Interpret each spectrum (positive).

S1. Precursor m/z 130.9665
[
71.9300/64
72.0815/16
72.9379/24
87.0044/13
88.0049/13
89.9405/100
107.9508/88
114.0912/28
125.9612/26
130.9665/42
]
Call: Reads as inorganic or metal-containing ion. RT = 710 s

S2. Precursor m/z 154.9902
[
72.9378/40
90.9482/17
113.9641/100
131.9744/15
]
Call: Reads as inorganic or metal-containing ion. RT = 707 s

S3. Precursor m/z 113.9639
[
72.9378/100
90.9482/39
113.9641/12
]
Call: Likely iron adduct ion: FeC2H4NO+. RT = 695 s

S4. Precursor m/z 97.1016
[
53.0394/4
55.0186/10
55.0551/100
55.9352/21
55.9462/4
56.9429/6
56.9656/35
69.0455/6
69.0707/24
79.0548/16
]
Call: Neutral losses: C2H4 to 69.0707, C3H6 to 55.0551. Low-mass fragments fit 69.0707 C5H9+. RT = 698 s

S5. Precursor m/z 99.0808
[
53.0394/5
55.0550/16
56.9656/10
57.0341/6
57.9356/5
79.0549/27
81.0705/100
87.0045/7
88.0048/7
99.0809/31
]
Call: Main product ions: 81.0705 C6H9+, 55.0550 C4H7+. Ion C6H11O+, likely [M+H]+ of C6H10O; structure open. RT = 699 s.
Possible structures for C6H10O [M+H]+ (probability): Cyclohexanone, O=C1CCCCC1, p=10%; not listed, p=90%

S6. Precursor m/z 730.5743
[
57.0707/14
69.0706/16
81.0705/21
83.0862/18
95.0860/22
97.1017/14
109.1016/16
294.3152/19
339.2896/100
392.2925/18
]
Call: Assigned ions: 95.0860 C7H11+, 83.0862 C6H11+, 81.0705 C6H9+, 69.0706 C5H9+. The ion is C41H81NO7P+. Class: Glycerophospholipids. RT = 709 s

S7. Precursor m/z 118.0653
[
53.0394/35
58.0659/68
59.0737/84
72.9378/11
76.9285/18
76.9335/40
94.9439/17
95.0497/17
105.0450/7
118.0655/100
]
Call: The ion is C8H8N+. RT = 689 s

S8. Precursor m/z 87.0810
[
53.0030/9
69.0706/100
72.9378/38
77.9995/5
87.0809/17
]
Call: Neutral losses: H2O to 69.0706. Low-mass fragments fit 69.0706 C5H9+. RT = 707 s

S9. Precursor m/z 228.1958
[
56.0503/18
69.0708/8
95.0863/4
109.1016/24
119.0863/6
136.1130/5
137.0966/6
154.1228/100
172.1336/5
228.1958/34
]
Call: Main product ions: 172.1336 C9H18NO2+, 154.1228 C9H16NO+, 119.0863 C9H11+, 109.1016 C8H13+, 69.0708 C5H9+, 56.0503 C3H6N+. Ion C13H26NO2+, likely [M+H]+ of C13H25NO2; structure open. Class: Carboxylic acids and derivatives. RT = 694 s

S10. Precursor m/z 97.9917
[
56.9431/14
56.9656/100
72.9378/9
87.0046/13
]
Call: Reads as inorganic or metal-containing ion. RT = 702 s

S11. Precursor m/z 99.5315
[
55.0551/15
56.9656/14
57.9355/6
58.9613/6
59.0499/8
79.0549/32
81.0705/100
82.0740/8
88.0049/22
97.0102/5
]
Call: Unassigned. RT = 712 s

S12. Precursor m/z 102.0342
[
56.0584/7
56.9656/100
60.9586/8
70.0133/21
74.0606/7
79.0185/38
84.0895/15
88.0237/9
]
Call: Best ion formula, uncertain: C7H4N+. Another ion of the same compound would help confirm this. Some main peaks are unassigned, so the spectrum may be mixed. RT = 701 s

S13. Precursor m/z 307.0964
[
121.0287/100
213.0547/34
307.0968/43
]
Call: Main product ions: 213.0547 C13H9O3+, 121.0287 C7H5O2+. Ion C19H15O4+, likely [M+H]+ of C19H14O4; structure open. RT = 696 s.
Possible structures for C19H14O4 [M+H]+ (probability): O=C(c1ccc(O)cc1)c1ccc(O)cc1-c1ccc(O)cc1, p=12%; not listed, p=88%

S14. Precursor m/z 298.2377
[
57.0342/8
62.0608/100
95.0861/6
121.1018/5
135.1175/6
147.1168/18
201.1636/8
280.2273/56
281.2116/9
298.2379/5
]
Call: Fragments: 280.2273 C17H30NO2+, 147.1168 C11H15+, 62.0608 C2H8NO+. Tentatively the lipid NAE 15:2;O (C17H31NO3, [M+H]+). RT = 710 s

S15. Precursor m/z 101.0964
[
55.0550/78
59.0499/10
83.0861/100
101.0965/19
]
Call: Main product ions: 83.0861 C6H11+, 59.0499 C3H7O+, 55.0550 C4H7+. Ion C6H13O+, likely [M+H]+ of C6H12O; structure open. RT = 692 s

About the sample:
Organism: Caenorhabditis elegans
Mass spectrometer: Q Exactive HF
Study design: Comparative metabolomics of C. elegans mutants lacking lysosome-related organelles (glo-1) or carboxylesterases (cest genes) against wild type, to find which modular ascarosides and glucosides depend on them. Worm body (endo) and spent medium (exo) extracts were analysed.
Preparation in this study: Methanol extraction of lyophilized worm pellets or spent medium; Vanquish UHPLC, Hypersil GOLD C18, water-acetonitrile with 0.1% formic acid; Q Exactive HF, positive mode, MS2 acquisition.
Material: worm body (endo-metabolome)
Method: MS2 acquisition: top5
Genotype: glo-1 null mutant
Title: Modular metabolite assembly in C. elegans depends on carboxylesterases and formation of lysosome-related organelles
Tags: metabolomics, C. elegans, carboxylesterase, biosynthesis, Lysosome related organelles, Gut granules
